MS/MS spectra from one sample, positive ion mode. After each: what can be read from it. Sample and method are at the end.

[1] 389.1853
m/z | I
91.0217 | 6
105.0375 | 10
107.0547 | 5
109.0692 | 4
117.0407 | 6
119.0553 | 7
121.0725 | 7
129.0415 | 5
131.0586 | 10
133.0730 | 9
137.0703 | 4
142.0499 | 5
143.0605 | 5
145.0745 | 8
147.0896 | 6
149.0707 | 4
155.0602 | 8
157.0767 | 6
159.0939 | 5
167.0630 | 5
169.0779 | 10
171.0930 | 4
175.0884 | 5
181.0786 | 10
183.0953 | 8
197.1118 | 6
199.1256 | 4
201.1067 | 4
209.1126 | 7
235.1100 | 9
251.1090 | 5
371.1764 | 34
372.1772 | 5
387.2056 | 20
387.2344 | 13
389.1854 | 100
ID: Fragments with one fitting formula: 143.0605 C9H7N2+, 142.0499 C6H8NO3+. RT 4.6 min.

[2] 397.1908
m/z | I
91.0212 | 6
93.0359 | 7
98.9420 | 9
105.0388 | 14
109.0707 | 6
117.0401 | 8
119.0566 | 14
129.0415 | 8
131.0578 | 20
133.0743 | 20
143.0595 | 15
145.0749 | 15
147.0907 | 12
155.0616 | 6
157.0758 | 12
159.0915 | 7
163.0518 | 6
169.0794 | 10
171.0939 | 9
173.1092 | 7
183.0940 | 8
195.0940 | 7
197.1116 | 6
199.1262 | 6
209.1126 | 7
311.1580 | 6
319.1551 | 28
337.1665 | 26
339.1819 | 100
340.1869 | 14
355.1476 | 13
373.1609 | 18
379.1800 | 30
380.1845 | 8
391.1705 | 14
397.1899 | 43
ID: Precursor loses H2O to 379.1800. Fragments with one fitting formula: 157.0758 C10H9N2+. RT 4.6 min.

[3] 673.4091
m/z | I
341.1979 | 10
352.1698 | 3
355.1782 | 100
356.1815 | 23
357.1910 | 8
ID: Ion formula probably C40H58NaO7+. Another ion of the same compound would help confirm this. RT 4.8 min.

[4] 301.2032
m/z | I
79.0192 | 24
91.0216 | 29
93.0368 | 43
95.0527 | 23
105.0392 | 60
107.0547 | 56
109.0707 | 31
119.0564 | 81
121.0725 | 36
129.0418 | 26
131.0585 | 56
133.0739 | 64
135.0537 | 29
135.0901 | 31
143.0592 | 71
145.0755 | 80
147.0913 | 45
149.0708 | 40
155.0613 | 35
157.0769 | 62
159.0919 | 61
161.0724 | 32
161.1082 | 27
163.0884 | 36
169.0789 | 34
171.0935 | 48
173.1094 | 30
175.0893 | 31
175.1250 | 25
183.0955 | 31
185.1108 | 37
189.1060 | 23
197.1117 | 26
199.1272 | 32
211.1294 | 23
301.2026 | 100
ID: Fragments with one fitting formula: 145.0755 C9H9N2+. RT 4.8 min.

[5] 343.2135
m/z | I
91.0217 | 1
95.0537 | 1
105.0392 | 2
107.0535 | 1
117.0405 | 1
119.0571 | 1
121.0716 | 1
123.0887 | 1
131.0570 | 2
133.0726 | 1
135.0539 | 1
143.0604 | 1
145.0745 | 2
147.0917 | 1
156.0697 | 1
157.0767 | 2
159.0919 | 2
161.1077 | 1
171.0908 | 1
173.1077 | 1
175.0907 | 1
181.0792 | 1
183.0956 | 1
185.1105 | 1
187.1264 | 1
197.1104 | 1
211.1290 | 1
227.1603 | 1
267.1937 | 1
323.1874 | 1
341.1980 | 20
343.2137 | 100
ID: Fragments with one fitting formula: 143.0604 C9H7N2+. Ranked ion formulas (unconfirmed): C19H27N4O2+ (score 0.19, explains 43%). RT 4.8 min.

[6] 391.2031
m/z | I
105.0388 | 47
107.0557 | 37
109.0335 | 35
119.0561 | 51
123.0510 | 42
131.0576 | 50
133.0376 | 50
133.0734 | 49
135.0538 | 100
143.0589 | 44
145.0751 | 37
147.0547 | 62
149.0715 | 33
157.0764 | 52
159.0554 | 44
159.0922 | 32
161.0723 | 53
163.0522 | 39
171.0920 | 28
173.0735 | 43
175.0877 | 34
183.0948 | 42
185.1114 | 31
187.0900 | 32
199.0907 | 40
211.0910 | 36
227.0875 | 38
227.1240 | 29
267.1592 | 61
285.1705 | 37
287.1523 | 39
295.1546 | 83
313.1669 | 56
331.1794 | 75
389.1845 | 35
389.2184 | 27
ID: Fragments with one fitting formula: 171.0920 C11H11N2+, 157.0764 C10H9N2+. RT 4.8 min.

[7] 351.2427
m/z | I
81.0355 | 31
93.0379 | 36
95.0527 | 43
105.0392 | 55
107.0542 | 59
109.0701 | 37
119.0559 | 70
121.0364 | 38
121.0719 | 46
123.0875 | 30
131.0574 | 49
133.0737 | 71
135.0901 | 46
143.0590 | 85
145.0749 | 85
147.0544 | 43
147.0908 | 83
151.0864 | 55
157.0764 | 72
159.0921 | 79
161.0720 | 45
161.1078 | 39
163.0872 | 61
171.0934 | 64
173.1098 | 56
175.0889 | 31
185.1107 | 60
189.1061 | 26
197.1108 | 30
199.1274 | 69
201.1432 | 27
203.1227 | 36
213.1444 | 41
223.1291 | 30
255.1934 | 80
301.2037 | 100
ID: Fragments with one fitting formula: 161.1078 C10H13N2+, 157.0764 C10H9N2+, 151.0864 C8H11N2O+. RT 4.9 min.

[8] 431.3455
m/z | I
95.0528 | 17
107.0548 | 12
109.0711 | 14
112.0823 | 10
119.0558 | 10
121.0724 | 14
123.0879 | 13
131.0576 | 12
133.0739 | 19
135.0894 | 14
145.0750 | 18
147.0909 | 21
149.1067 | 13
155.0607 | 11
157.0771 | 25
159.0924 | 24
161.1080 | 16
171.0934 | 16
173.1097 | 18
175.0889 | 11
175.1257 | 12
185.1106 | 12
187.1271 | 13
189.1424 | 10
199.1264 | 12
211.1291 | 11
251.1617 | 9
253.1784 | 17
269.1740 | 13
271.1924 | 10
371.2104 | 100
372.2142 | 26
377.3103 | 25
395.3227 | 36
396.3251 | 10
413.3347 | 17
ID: Precursor loses H2O to 413.3347, 2 H2O to 395.3227. Fragments with one fitting formula: 155.0607 C10H7N2+, 149.1067 C9H13N2+. RT 4.9 min.

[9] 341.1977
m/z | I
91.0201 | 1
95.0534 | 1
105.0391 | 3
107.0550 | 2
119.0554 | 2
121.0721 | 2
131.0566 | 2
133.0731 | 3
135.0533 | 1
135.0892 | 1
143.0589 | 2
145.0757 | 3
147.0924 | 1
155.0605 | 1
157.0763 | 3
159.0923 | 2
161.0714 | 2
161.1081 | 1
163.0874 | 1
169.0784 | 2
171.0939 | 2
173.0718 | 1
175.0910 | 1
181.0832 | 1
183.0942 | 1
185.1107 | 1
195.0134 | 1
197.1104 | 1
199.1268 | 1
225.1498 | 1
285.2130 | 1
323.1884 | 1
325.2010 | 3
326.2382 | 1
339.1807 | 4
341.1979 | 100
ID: Fragments with one fitting formula: 157.0763 C10H9N2+, 145.0757 C9H9N2+. RT 5.0 min.

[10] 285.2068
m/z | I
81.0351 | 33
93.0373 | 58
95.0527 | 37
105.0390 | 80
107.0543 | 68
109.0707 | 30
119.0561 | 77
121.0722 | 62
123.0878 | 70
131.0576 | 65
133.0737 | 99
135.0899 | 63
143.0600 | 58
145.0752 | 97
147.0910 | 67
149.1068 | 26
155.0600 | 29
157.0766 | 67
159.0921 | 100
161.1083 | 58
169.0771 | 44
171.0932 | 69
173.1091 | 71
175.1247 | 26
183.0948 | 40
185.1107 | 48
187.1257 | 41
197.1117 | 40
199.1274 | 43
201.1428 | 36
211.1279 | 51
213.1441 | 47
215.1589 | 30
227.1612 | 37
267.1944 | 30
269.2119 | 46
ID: Fragments with one fitting formula: 157.0766 C10H9N2+, 149.1068 C9H13N2+, 143.0600 C9H7N2+. RT 5.0 min.

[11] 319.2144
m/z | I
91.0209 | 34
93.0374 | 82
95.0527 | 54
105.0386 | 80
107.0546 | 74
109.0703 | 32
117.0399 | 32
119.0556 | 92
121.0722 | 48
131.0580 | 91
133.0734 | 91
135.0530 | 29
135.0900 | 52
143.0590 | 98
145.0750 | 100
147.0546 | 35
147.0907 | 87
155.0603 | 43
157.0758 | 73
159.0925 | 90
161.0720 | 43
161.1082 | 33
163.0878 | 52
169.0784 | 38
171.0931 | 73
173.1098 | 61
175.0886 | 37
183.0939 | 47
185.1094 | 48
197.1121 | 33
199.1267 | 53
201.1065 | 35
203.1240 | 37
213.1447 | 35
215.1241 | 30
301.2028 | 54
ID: Precursor loses H2O to 301.2028. Fragments with one fitting formula: 157.0758 C10H9N2+. RT 5.0 min.

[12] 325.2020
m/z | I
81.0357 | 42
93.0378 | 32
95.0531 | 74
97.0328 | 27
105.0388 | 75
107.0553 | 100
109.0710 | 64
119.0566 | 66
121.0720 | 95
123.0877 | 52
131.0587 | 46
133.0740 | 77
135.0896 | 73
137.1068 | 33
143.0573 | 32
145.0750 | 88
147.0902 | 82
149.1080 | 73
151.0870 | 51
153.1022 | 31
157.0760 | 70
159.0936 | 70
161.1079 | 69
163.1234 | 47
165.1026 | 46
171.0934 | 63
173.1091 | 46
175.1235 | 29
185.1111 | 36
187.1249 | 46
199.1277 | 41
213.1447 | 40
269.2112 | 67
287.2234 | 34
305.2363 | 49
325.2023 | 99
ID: Fragments with one fitting formula: 165.1026 C9H13N2O+, 163.1234 C10H15N2+, 161.1079 C10H13N2+, 157.0760 C10H9N2+, 153.1022 C8H13N2O+, 151.0870 C8H11N2O+, 137.1068 C8H13N2+. RT 5.0 min.

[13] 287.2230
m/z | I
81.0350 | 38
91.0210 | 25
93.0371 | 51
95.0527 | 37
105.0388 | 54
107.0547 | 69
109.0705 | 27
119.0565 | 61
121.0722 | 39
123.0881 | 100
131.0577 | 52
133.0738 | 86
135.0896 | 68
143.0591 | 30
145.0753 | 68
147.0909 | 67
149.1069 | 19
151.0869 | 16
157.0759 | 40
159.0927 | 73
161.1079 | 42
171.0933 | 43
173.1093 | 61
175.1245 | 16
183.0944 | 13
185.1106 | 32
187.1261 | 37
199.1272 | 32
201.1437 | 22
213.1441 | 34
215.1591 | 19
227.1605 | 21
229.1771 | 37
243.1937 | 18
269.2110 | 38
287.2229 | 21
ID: Precursor loses H2O to 269.2110. Fragments with one fitting formula: 161.1079 C10H13N2+, 157.0759 C10H9N2+, 149.1069 C9H13N2+. RT 5.0 min.

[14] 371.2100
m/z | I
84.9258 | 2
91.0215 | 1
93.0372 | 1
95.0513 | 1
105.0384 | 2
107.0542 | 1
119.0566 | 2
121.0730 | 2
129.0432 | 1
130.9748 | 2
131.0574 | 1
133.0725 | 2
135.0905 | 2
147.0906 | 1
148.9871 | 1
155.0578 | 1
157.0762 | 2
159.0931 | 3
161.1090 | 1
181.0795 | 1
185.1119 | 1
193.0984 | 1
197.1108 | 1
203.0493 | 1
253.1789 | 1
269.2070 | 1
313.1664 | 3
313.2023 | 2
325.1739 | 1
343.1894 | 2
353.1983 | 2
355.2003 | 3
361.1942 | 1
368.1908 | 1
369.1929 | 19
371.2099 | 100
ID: Ranked ion formulas (unconfirmed): C18H32N2O4P+ (score 0.62, explains 51%). The first would be C18H31N2O4P as [M+H]+. Under C18H32N2O4P+: fragment formulas: 353.1983 C18H30N2O3P+, 313.1664 C15H26N2O3P+, 193.0984 C8H18O3P+, 157.0762 C10H9N2+, 155.0578 C3H12N2O3P+. RT 5.0 min.

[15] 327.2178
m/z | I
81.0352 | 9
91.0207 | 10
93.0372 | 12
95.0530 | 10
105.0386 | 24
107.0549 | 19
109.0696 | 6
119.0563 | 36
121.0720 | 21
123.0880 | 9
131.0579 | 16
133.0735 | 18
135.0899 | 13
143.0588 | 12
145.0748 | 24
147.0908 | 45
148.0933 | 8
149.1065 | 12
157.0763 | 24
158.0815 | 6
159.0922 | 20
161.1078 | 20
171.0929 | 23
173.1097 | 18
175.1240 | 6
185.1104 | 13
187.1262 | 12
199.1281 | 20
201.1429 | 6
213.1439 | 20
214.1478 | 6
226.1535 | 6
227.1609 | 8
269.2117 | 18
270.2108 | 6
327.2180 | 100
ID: Fragments with one fitting formula: 161.1078 C10H13N2+, 157.0763 C10H9N2+. RT 5.1 min.

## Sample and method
Sample origin: Sarcophyton glaucum
Acquired on: maXis
Latitude and longitude as deposited: 7.27 N, 134.53 E
Material: soft coral tissue, dried
Extract: dichloromethane-methanol (1:1)
Genotype: clade F
Method: C18 reverse phase, ESI positive, maXis
Study: Sarcophyton coral samples from Palau
MassIVE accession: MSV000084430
